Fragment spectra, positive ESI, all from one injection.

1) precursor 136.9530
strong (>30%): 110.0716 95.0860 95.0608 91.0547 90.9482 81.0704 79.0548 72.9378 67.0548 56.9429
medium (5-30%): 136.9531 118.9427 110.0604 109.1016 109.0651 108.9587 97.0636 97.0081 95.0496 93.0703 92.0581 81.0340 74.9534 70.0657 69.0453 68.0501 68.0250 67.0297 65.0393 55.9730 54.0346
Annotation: Probably not a sample metabolite as such: iron adduct ion, FeCH5O4+. (p = 0.97). It comes off at 0.9 min.

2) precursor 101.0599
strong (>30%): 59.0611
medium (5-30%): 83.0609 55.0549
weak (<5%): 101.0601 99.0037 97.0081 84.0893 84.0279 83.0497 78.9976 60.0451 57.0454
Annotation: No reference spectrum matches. No formula scored well. Neutral losses: CH2O2 to 55.0549. Low-mass fragments fit 59.0611 C2H7N2+, 55.0549 C4H7+. It comes off at 1.2 min.

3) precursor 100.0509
strong (>30%): 100.0510 [C3H6N3O+ precursor] 83.0246 [C3H3N2O+ (loss of NH3)] 57.0454 [C2H5N2+ (loss of HNCO)]
medium (5-30%): 83.0861 82.0293 72.0814 72.0451 58.0658 56.9655 56.0502 56.0137 [C2H2NO+ (loss of CH4N2)] 55.0549 55.0185
weak (<5%): 83.0497 82.0656 58.0407 58.0294 57.0705
Annotation: Tentative composition C3H6N3O+. (p = 0.80). It comes off at 1.2 min.

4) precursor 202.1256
strong (>30%): 202.1260 [C10H20NOS+ precursor] 138.1279 [C9H16N+ (loss of CH4OS)] 93.0704 [C7H9+ (loss of C3H11NOS)]
medium (5-30%): 178.9774 176.9811 128.9510 121.1014 [C9H13+ (loss of CH7NOS)] 119.9606 101.9502 97.0080 96.0813 [C6H10N+ (loss of C4H10OS)] 95.0860 [C7H11+ (loss of C3H9NOS)] 95.0498 [C6H7O+ (loss of C4H13NS)] 91.0548 [C7H7+ (loss of C3H13NOS)] 84.9603 82.0656 [C5H8N+ (loss of C5H12OS)] 81.0704 [C6H9+ (loss of C4H11NOS)] 79.0549 [C6H7+ (loss of C4H13NOS)] 72.9377 70.0658 [C4H8N+ (loss of C6H12OS)] 69.0705 [C5H9+ (loss of C5H11NOS)] 67.0549 [C5H7+ (loss of C5H13NOS)] 65.0063 [CH5OS+ (loss of C9H15N)] 56.9655 55.9350 55.0549 [C4H7+ (loss of C6H13NOS)]
weak (<5%): 178.9564 160.9867 160.9670 148.0185 137.9708 132.9668 113.9639 110.0967 [C7H12N+ (loss of C3H8OS)] 103.9488 78.9976
Annotation: Likely 9-methanesulfinylnonanenitrile, C[S+]([O-])CCCCCCCCC#N or a close isomer (C10H19NOS, [M+H]+). (p = 0.78). It comes off at 1.3 min.
Possible structures for C10H19NOS [M+H]+ (probability): 9-methanesulfinylnonanenitrile, C[S+]([O-])CCCCCCCCC#N, p=0.35 | something else, p=0.65

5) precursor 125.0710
strong (>30%): 125.0711 [C6H9N2O+ precursor]
medium (5-30%): 107.0608 [C6H7N2+ (loss of H2O)] 98.0604 [C5H8NO+ (loss of HCN)] 97.0764 [C5H9N2+ (loss of CO)] 97.0653 97.0289 97.0081 95.0496 88.9530 84.0562 84.0449 [C4H6NO+ (loss of C2H3N)] 83.0609 [C4H7N2+ (loss of C2H2O)] 80.0501 [C5H6N+ (loss of CH3NO)] 79.0548 79.0185 [C5H3O+ (loss of CH6N2)] 78.9976 69.0705 [C5H9+ (loss of CN2O)] 69.0341 [C4H5O+ (loss of C2H4N2)] 60.9584 56.0501 [C3H6N+ (loss of C3H3NO)] 55.0549 [C4H7+ (loss of C2H2N2O)] 53.0394 [C4H5+ (loss of C2H4N2O)]
weak (<5%): 107.0858 106.9633 103.1350 97.0595 95.0609 [C5H7N2+ (loss of CH2O)] 83.0497 [C5H7O+ (loss of CH2N2)] 81.0705 67.0548 [C5H7+ (loss of CH2N2O)] 55.0185 [C3H3O+ (loss of C3H6N2)] 53.0030 [C3HO+ (loss of C3H8N2)]
Annotation: Tentative composition C6H9N2O+. (p = 0.78). It comes off at 1.3 min.

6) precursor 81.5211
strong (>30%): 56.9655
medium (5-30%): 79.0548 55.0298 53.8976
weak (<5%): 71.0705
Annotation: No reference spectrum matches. No formula scored well. It comes off at 1.3 min.

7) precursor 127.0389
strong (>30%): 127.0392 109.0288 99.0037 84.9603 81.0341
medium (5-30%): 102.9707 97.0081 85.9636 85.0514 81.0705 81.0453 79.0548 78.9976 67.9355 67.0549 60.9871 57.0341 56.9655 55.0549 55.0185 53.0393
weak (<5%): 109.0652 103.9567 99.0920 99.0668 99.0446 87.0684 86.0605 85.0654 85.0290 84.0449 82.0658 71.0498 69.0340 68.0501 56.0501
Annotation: The ion is C6H7O3+. It comes off at 1.4 min.

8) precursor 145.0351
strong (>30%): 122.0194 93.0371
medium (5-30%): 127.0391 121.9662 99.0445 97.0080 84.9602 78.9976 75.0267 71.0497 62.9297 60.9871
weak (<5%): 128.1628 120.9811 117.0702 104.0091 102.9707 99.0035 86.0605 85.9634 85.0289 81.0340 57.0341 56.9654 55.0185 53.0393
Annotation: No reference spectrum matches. No formula scored well. It comes off at 1.4 min.

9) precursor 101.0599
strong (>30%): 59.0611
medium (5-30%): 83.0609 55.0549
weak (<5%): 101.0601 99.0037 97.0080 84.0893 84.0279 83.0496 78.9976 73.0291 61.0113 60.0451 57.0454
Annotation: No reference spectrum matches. No formula scored well. Neutral losses: CH2O2 to 55.0549. Low-mass fragments fit 59.0611 C2H7N2+, 55.0549 C4H7+. It comes off at 1.5 min.

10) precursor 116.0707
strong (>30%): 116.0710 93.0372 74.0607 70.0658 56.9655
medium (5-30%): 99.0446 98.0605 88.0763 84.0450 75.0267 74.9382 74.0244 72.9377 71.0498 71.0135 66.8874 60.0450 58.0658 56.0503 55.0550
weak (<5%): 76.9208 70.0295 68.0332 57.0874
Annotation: C5H10NO2+; most likely C5H9NO2 as [M+H]+. No structure assigned. It comes off at 1.6 min.

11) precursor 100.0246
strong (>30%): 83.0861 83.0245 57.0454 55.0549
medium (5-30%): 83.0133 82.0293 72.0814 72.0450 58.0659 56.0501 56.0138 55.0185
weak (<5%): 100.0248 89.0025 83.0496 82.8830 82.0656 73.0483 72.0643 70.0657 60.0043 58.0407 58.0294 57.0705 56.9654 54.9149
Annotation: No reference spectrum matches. No formula scored well. It comes off at 1.6 min.

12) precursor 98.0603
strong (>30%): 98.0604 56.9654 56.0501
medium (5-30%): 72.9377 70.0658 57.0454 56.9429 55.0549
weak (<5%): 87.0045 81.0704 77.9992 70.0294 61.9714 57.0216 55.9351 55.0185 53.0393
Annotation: Tentative composition C5H8NO+. A better scan would help confirm this. It comes off at 1.7 min.

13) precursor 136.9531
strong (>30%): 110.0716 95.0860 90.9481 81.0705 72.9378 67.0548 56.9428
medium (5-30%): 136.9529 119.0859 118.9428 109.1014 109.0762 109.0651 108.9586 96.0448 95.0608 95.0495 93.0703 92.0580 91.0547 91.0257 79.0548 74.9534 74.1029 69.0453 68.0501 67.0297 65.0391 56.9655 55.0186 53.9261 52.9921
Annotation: Probably not a sample metabolite as such: iron adduct ion, FeCH5O4+. (p = 0.97). It comes off at 1.7 min.

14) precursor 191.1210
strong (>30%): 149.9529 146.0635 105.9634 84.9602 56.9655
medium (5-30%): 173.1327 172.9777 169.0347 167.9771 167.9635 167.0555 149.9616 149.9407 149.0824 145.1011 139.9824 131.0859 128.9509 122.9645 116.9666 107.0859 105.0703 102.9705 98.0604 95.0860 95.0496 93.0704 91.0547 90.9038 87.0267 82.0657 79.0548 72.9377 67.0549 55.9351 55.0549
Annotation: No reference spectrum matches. No formula scored well. Neutral losses: C2H7N to 146.0635. Low-mass fragments fit 55.0549 C4H7+. It comes off at 1.8 min.

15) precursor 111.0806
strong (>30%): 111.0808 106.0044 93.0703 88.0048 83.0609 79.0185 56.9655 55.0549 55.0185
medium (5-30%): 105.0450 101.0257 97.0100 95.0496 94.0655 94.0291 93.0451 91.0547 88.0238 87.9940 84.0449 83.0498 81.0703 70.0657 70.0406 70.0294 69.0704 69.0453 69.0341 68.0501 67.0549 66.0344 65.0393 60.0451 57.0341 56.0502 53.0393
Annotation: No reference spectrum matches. No formula scored well. Neutral losses: H2O to 93.0703, C2H4 to 83.0498, C2H6O to 65.0393, C4H8 to 55.0185. Low-mass fragments fit 95.0496 C6H7O+, 93.0703 C7H9+, 83.0609 C4H7N2+, 83.0498 C5H7O+, 81.0703 C6H9+, 70.0657 C4H8N+, 69.0704 C5H9+, 69.0453 C3H5N2+, 69.0341 C4H5O+, 68.0501 C4H6N+, 67.0549 C5H7+, 66.0344 C4H4N+, 65.0393 C5H5+, 57.0341 C3H5O+, 56.0502 C3H6N+, 55.0549 C4H7+, 55.0185 C3H3O+, 53.0393 C4H5+. Commonly read as 70.0657 (proline immonium), though other structures fit. It comes off at 1.8 min.

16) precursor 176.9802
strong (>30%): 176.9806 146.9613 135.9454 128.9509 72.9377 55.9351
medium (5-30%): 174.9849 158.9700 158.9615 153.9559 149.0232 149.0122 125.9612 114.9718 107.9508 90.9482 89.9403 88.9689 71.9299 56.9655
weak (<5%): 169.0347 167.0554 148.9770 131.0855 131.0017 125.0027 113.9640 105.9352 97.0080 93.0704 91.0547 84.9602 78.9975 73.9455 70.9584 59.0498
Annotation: Likely inorganic or metal-containing ion. (p = 0.80). It comes off at 1.8 min.

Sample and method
Sample origin: Arabidopsis thaliana
Instrument: Q Exactive
Time: 1 h after wounding
Treatment: wounding
Setting: far-red enriched light
Material: leaves
Extract: methanol-water (1:1)
Method: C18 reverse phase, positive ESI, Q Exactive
Genotype: sulfotransferase 2a mutant
Project: Athaliana WT mutant 0-6h positive mode
